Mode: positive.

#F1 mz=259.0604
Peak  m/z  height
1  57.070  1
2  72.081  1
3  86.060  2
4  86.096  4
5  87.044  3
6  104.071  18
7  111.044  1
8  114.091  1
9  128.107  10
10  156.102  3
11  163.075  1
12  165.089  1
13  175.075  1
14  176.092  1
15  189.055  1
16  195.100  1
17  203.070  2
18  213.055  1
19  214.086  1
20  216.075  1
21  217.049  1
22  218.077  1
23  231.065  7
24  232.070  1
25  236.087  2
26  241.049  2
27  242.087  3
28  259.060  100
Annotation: Precursor loses CO to 231.065. By mass alone: 104.071 C4H10NO2+, 87.044 C4H7O2+, 86.060 C4H8NO+, 72.081 C4H10N+. RT = 153 s

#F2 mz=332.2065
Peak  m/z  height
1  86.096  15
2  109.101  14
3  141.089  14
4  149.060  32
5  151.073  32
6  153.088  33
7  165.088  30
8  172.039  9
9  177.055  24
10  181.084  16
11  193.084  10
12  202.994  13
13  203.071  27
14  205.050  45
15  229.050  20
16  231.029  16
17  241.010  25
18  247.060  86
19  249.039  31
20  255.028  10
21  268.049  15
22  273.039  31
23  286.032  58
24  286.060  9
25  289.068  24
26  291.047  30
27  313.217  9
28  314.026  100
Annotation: Tentative composition C16H30NO6+. A better scan would help confirm this. Some main peaks are unassigned, so the spectrum may be mixed. RT = 155 s

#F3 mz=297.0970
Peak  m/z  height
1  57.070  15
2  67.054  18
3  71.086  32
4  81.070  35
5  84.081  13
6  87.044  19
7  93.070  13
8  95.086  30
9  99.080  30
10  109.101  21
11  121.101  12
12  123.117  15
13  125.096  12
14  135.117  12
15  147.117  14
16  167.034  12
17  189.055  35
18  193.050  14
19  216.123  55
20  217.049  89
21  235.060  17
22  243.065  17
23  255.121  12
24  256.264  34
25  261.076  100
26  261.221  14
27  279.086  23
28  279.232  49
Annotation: Precursor loses H2O to 279.086, 2 H2O to 261.076, 3 H2O to 243.065. By mass alone: 135.117 C10H15+, 125.096 C8H13O+, 123.117 C9H15+, 121.101 C9H13+, 109.101 C8H13+, 99.080 C6H11O+, 95.086 C7H11+, 93.070 C7H9+, 87.044 C4H7O2+, 84.081 C5H10N+, 81.070 C6H9+, 71.086 C5H11+, 67.054 C5H7+, 57.070 C4H9+. RT = 155 s

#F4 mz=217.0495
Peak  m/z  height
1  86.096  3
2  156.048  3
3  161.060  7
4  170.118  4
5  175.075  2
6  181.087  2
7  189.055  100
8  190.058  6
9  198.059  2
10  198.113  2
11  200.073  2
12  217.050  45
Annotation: Tentative composition C12H9O4+. A better scan would help confirm this. RT = 156 s.
Annotated peaks: 161.060: C10H9O2+ (C2O2 lost); 189.055: C11H9O3+ (CO lost); 217.050: precursor

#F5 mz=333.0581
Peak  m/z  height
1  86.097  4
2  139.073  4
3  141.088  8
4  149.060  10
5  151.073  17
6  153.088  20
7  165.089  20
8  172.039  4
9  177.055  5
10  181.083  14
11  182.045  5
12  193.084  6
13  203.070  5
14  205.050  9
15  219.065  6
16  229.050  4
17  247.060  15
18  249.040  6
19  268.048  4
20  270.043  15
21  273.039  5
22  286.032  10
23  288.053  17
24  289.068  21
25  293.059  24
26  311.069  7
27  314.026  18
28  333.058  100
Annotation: Precursor loses CO2 to 289.068. By mass alone: 86.097 C5H12N+. RT = 156 s

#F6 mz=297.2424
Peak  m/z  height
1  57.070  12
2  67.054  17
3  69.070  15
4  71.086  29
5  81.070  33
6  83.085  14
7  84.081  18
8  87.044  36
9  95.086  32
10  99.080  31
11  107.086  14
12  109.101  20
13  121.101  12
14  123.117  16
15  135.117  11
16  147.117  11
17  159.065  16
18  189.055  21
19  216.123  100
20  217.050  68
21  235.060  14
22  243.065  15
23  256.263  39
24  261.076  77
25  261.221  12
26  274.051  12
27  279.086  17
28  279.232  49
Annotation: Precursor loses H2O to 279.232, 2 H2O to 261.221. By mass alone: 135.117 C10H15+, 123.117 C9H15+, 121.101 C9H13+, 109.101 C8H13+, 107.086 C8H11+, 99.080 C6H11O+, 95.086 C7H11+, 87.044 C4H7O2+, 84.081 C5H10N+, 83.085 C6H11+, 81.070 C6H9+, 71.086 C5H11+, 69.070 C5H9+, 67.054 C5H7+, 57.070 C4H9+. RT = 156 s

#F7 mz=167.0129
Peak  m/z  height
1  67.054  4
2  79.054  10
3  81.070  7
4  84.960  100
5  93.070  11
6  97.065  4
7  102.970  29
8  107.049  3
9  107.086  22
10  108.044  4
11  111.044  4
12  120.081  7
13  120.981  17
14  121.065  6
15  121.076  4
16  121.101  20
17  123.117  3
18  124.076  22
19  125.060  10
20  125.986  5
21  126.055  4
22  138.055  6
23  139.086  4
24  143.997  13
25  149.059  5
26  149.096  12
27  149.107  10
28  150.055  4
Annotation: Reads as calcium adduct ion (CaC5H7N2O2+). RT = 157 s

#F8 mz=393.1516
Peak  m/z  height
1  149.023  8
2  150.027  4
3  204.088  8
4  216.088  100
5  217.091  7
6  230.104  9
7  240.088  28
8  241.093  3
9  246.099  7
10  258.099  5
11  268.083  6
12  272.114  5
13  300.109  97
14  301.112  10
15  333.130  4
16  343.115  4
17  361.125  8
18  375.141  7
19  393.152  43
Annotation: Tentatively COC(=O)NC(C(=O)OC)C(O)Cc1c(C)nc2n(C)c3nc[nH]c3c(=O)n12 (C16H20N6O6, [M+H]+). Likely class: Carboxylic acids and derivatives. RT = 158 s.
Annotated peaks: 149.023: C8H5O3+; 204.088: C9H10N5O+; 216.088: C10H10N5O+; 230.104: C11H12N5O+; 240.088: C12H10N5O+; 246.099: C11H12N5O2+; 258.099: C12H12N5O2+; 268.083: C13H10N5O2+; 272.114: C13H14N5O2+; 300.109: C14H14N5O3+ (C2H7NO3 lost); 333.130: C14H17N6O4+ (C2H4O2 lost); 343.115: C15H15N6O4+ (CH6O2 lost); 361.125: C15H17N6O5+ (CH4O lost); 375.141: C16H19N6O5+ (H2O lost); 393.152: precursor
Possible structures for C16H20N6O6 [M+H]+ (probability): COC(=O)NC(C(=O)OC)C(O)Cc1c(C)nc2n(C)c3nc[nH]c3c(=O)n12: 67%; COC(=O)NC(CC(O)c1c(C)nc2n(C)c3nc[nH]c3c(=O)n12)C(=O)OC (in silico): 3%; something else: 30%

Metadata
Organism or sample type: Alternaria
Mass spectrometer: Q Exactive
Time: 3 weeks
Material: fungal culture extract
Method: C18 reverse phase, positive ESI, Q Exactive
Extract: ethyl acetate
Study: Chemical and Genetic Fungal Diversity
